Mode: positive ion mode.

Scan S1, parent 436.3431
1. 67.0545 | 18 C5H7+
2. 69.0702 | 27 C5H9+
3. 81.0700 | 73 C6H9+
4. 85.0650 | 21 C5H9O+
5. 93.0700 | 32 C7H9+
6. 95.0855 | 31 C7H11+
7. 99.0806 | 100 C6H11O+
8. 99.0834 | 22
9. 105.0697 | 17 C8H9+
10. 107.0856 | 33 C8H11+
11. 109.1014 | 60 C8H13+
12. 121.1014 | 41 C9H13+
13. 123.0806 | 17 C8H11O+
14. 123.1171 | 19 C9H15+
15. 147.1170 | 36 C11H15+
16. 151.1119 | 18 C10H15O+
17. 161.1324 | 49 C12H17+
18. 215.1796 | 34 C16H23+
19. 255.2109 | 17
20. 273.2211 | 39 C19H29O+
21. 383.3295 | 17
22. 420.2867 | 17
Assignment: Tentative composition C26H46NO4+. Observed at 275 s.
Structure candidates for C26H42O4 [M+NH4]+, most likely first: Maxacalcitol, C=C1C(=CC=C2CCCC3(C)C2CCC3C(C)OCCC(C)(C)O)CC(O)CC1O 0.10; other 0.90

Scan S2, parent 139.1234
1. 56.9653 | 7
2. 70.0654 | 7 C4H8N+ (C4H7N lost)
3. 72.0810 | 3 C4H10N+ (C4H5N lost)
4. 72.9374 | 2
5. 74.0967 | 27 C4H12N+ (C4H3N lost)
6. 81.0337 | 2
7. 95.0856 | 3 C7H11+ (CH4N2 lost)
8. 96.0809 | 4 C6H10N+ (C2H5N lost)
9. 97.0648 | 2
10. 97.0762 | 4 C5H9N2+ (C3H6 lost)
11. 98.0965 | 10 C6H12N+ (C2H3N lost)
12. 98.9613 | 2
13. 111.0919 | 6 C6H11N2+ (C2H4 lost)
14. 111.9685 | 5
15. 112.9669 | 2
16. 113.9639 | 5
17. 116.9721 | 7
18. 121.0399 | 4
19. 121.1014 | 2
20. 124.1123 | 3
21. 131.9745 | 2
22. 139.1233 | 100 C8H15N2+ precursor
Assignment: Tentative composition C8H15N2+. The call may need more than this one scan. Observed at 275 s.

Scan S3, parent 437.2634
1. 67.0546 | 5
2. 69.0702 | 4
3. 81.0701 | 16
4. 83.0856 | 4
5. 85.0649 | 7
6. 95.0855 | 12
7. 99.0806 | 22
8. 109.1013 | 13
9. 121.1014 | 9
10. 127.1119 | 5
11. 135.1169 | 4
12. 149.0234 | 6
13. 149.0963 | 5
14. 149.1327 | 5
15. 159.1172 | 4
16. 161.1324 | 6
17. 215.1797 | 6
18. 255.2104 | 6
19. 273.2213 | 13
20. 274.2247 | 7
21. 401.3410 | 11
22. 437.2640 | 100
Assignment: Low-mass fragments fit 161.1324 C12H17+, 159.1172 C12H15+, 149.1327 C11H17+, 149.0963 C10H13O+, 135.1169 C10H15+, 127.1119 C8H15O+, 121.1014 C9H13+, 109.1013 C8H13+, 99.0806 C6H11O+, 95.0855 C7H11+, 85.0649 C5H9O+, 83.0856 C6H11+, 81.0701 C6H9+, 69.0702 C5H9+, 67.0546 C5H7+. Observed at 275 s.

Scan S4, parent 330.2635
1. 67.0546 | 25 C5H7+
2. 69.0702 | 20 C5H9+
3. 71.0858 | 18 C5H11+
4. 81.0701 | 51 C6H9+
5. 83.0856 | 27 C6H11+
6. 95.0855 | 51 C7H11+
7. 97.1013 | 30 C7H13+
8. 98.9843 | 100
9. 99.0805 | 18 C6H11O+
10. 109.1013 | 39 C8H13+
11. 119.0858 | 17 C9H11+
12. 121.1014 | 20 C9H13+
13. 125.0963 | 23 C8H13O+
14. 133.1016 | 19 C10H13+
15. 147.1170 | 18 C11H15+
16. 171.1020 | 16 C9H15O3+
17. 189.1126 | 25 C9H17O4+
18. 268.2636 | 22 C17H34NO+ (CH2O3 lost)
19. 277.2164 | 31 C18H29O2+ (2 H2O + NH3 lost)
20. 279.2314 | 17
21. 286.1432 | 16
22. 295.2272 | 16 C18H31O3+ (H2O + NH3 lost)
Assignment: The ion is C18H36NO4+. Observed at 278 s.

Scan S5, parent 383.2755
1. 55.0547 | 10 C4H7+
2. 60.8926 | 5
3. 73.9278 | 5
4. 81.0699 | 8 C6H9+
5. 91.8897 | 8
6. 95.0855 | 12 C7H11+
7. 107.0856 | 7 C8H11+
8. 109.1013 | 8 C8H13+
9. 121.1011 | 6 C9H13+
10. 123.0808 | 7 C8H11O+
11. 133.1013 | 9 C10H13+
12. 145.1011 | 12 C11H13+
13. 147.1174 | 7 C11H15+
14. 167.8262 | 7
15. 223.1687 | 7 C14H23O2+
16. 303.2314 | 9
17. 383.2771 | 100 C17H39N2O7+ precursor
Assignment: Tentative composition C17H39N2O7+. This ion alone may not settle the call. Observed at 278 s.

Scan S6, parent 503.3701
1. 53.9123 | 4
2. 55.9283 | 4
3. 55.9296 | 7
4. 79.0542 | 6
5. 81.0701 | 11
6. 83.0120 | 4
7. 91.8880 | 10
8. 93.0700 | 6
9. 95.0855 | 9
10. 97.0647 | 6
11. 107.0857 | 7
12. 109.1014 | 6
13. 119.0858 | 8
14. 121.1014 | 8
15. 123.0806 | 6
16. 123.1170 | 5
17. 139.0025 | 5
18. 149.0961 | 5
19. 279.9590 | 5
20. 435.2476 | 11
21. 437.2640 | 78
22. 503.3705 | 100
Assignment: Low-mass fragments fit 149.0961 C10H13O+, 123.1170 C9H15+, 123.0806 C8H11O+, 121.1014 C9H13+, 119.0858 C9H11+, 109.1014 C8H13+, 107.0857 C8H11+, 97.0647 C6H9O+, 95.0855 C7H11+, 93.0700 C7H9+, 81.0701 C6H9+, 79.0542 C6H7+. Observed at 279 s.

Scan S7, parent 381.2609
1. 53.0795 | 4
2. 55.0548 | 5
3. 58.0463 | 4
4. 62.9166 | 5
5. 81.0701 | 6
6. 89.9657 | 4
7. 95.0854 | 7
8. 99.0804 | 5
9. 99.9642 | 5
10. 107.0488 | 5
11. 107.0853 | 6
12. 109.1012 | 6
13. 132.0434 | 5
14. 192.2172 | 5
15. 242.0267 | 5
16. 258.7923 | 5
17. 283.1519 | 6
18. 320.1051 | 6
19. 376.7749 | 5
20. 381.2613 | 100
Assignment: Tentative composition C20H38NaO5+. This ion alone may not settle the call. Observed at 280 s.

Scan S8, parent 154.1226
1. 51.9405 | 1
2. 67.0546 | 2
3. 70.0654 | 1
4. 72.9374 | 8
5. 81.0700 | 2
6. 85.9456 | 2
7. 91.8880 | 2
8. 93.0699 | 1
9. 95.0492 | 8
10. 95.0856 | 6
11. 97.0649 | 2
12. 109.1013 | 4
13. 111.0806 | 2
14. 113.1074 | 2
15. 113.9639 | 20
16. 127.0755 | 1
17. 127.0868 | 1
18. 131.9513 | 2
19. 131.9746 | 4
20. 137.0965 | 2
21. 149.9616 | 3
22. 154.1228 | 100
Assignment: Tentative composition C9H16NO+. Observed at 281 s.
